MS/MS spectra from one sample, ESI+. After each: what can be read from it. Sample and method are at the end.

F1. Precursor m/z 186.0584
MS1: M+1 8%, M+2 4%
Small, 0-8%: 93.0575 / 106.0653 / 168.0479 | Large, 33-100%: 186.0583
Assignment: Losses from the precursor: H2O to 168.0479. Best ion formula, uncertain: C8H12NO2S+. The call may need more than this one scan. Estimated probability 0.82. tR 12.6 min. CE 30.

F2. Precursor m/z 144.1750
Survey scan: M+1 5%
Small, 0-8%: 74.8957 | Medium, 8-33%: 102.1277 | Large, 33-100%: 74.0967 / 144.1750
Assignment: Losses from the precursor: C3H6 to 102.1277. C9H22N+; most likely C9H21N as [M+H]+. No structure assigned. Likely class: Organonitrogen compounds. Estimated probability 0.89. tR 12.6 min. CE 30.
Chance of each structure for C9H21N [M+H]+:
Tripropylamine, CCCN(CCC)CCC, p=26%
something else, p=74%

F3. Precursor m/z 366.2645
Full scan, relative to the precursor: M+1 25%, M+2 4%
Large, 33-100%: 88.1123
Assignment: Ion formula C21H36NO4+; adduct and structure open. A better scan would help confirm this. Estimated probability 0.93. tR 12.6 min. CE 30.

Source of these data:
Sample origin: Arabidopsis thaliana
Instrument: Thermo Q Exactive HF hybrid Orbitrap
Material: plant tissue
Method: lipidomics, CSH C18, positive mode
Study: Arabidopsis Nit1 knockout metabolomics
Repository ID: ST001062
